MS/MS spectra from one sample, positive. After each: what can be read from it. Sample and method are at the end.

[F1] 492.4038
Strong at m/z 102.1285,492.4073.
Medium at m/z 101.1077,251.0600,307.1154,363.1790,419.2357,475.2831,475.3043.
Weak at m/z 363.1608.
Best ion formula, uncertain: C30H54NO4+. A better scan would help confirm this. (p = 0.80). Eluted at 8.2 min.

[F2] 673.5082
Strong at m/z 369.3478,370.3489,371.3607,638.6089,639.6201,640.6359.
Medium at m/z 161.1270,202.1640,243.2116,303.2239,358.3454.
Likely inorganic or metal-containing ion. A better scan would help confirm this. (p = 0.71). Eluted at 9.2 min.

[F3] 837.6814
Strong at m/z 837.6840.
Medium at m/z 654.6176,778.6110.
Likely formula C47H95N2O6P ([M+Na]+, ion C47H95N2NaO6P+). (p = 0.86). Eluted at 8.4 min.
Peaks:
- 837.6840 precursor
- 778.6110 C44H86NNaO6P+ (loss of C3H9N)

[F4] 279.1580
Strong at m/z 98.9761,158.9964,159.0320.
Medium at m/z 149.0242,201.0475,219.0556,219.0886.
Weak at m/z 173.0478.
Reads as calcium adduct ion (CaC10H27N2O4+). (p = 0.73). Eluted at 11.5 min.

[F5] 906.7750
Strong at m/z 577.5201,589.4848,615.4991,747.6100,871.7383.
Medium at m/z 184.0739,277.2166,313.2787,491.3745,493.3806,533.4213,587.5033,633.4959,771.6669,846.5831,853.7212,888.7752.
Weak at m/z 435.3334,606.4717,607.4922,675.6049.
The ion is C55H104NO8+. (p = 0.99). Eluted at 8.8 min.
Peaks:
- 871.7383 C55H99O7+ (loss of H2O + NH3)
- 607.4922 C37H67O6+
- 606.4717 C36H64NO6+
- 589.4848 C37H65O5+
- 587.5033 C38H67O4+
- 577.5201 C37H69O4+
- 533.4213 C33H57O5+
- 491.3745 C30H51O5+
- 435.3334 C23H47O7+
- 277.2166 C18H29O2+
- 184.0739 C9H12O4+•

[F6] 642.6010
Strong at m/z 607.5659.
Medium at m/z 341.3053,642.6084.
Best ion formula, uncertain: C39H80NO5+. Eluted at 8.9 min.
Peaks:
- 642.6084 precursor
- 607.5659 C39H75O4+ (loss of H2O + NH3)
- 341.3053 C21H41O3+

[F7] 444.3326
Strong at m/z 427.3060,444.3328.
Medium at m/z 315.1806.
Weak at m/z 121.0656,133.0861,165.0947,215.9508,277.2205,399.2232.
Tentatively CC(C)(C)CC(C)(C)c1ccc(OCCOCCOCCOCCOCCO)cc1 or a related isomer (C24H42O6, [M+NH4]+). Likely class: Benzene and substituted derivatives. (p = 0.52). Eluted at 17.9 min.
Candidates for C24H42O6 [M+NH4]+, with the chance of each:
- CC(C)(C)CC(C)(C)c1ccc(OCCOCCOCCOCCOCCO)cc1 (0.45)
- other (0.55)
Peaks:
- 444.3328 precursor
- 427.3060 C24H43O6+ (loss of NH3)
- 315.1806 C16H27O6+
- 121.0656 C8H9O+

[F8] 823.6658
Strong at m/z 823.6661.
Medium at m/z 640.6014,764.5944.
Lipid SM 41:1;O2 (C46H93N2O6P, [M+Na]+); chains and positions are not fixed. (p = 0.95). Eluted at 8.2 min.
Peaks:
- 823.6661 precursor
- 764.5944 C43H84NNaO6P+ (loss of C3H9N)

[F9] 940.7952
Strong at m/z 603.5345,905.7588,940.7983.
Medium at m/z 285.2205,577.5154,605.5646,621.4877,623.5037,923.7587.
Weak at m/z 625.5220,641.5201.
Best ion formula, uncertain: C59H106NO7+. Eluted at 9.4 min.
Peaks:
- 940.7983 precursor
- 905.7588 C59H101O6+ (loss of H2O + NH3)
- 625.5220 C41H69O4+
- 623.5037 C41H67O4+
- 605.5646 C43H73O+
- 603.5345 C39H71O4+

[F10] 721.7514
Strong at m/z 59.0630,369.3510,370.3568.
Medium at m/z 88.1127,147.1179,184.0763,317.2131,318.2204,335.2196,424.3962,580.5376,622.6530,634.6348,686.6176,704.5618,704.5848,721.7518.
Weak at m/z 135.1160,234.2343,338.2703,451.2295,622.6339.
Small ions: 147.1179 C11H15+, 88.1127 C5H14N+. No formula scored well. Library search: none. Eluted at 9.0 min.

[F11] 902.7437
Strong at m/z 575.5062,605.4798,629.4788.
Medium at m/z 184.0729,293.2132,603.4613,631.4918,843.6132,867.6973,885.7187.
Best ion formula, uncertain: C55H100NO8+. Eluted at 8.7 min.
Peaks:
- 885.7187 C55H97O8+ (loss of NH3)
- 631.4918 C39H67O6+
- 629.4788 C39H65O6+
- 605.4798 C37H65O6+
- 603.4613 C37H63O6+
- 575.5062 C37H67O4+
- 293.2132 C18H29O3+
- 184.0729 C9H12O4+•

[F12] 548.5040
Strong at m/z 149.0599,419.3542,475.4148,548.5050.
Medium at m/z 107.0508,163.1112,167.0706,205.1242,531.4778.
[M+NH4]+ of C35H62O3; probably Irganox 1076, CCCCCCCCCCCCCCCCCCOC(=O)CCc1cc(C(C)(C)C)c(O)c(C(C)(C)C)c1 or a near isomer. (p = 0.87). Eluted at 8.1 min.
Candidates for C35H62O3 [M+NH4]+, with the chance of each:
- Irganox 1076, CCCCCCCCCCCCCCCCCCOC(=O)CCc1cc(C(C)(C)C)c(O)c(C(C)(C)C)c1 (0.43)
- octadecyl 3-(2,3-ditert-butyl-4-hydroxyphenyl)propanoate, CCCCCCCCCCCCCCCCCCOC(=O)CCc1ccc(O)c(C(C)(C)C)c1C(C)(C)C (0.03)
- other (0.54)
Peaks:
- 548.5050 precursor
- 531.4778 C35H63O3+ (loss of NH3)
- 475.4148 C31H55O3+ (loss of C4H11N)
- 419.3542 C27H47O3+
- 167.0706 C9H11O3+
- 149.0599 C9H9O2+

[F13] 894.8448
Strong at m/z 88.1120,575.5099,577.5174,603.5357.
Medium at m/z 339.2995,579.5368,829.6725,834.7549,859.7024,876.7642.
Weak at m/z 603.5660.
The ion is C56H112NO6+. Eluted at 10.6 min.

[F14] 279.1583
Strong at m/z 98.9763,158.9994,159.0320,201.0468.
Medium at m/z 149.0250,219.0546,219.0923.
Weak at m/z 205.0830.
Reads as calcium adduct ion (CaC10H27N2O4+). (p = 0.73). Eluted at 11.1 min.

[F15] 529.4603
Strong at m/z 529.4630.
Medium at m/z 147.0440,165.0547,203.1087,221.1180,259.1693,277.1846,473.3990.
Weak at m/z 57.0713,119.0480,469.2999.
Tentatively CCCCCCCCCCCCCCCCCCOC(=O)C=Cc1cc(C(C)(C)C)c(O)c(C(C)(C)C)c1 or a related isomer (C35H60O3, [M+H]+). Likely class: Fatty Acyls. (p = 0.69). Eluted at 8.3 min.
Candidates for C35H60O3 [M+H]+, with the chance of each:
- CCCCCCCCCCCCCCCCCCOC(=O)C=Cc1cc(C(C)(C)C)c(O)c(C(C)(C)C)c1 (0.69)
- other (0.31)
Peaks:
- 529.4630 precursor
- 473.3990 C31H53O3+ (loss of C4H8)
- 259.1693 C17H23O2+
- 221.1180 C13H17O3+
- 165.0547 C9H9O3+
- 147.0440 C9H7O2+

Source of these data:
Run type: pooled QC
Method: QTOF positive mode
Data set: Metabolomics Workbench ST000777 - GNPS - Metabolic Adaptations to Chronic and Acute Exercise in Overweight Adults (ATX-Study) preliminary data
Keywords: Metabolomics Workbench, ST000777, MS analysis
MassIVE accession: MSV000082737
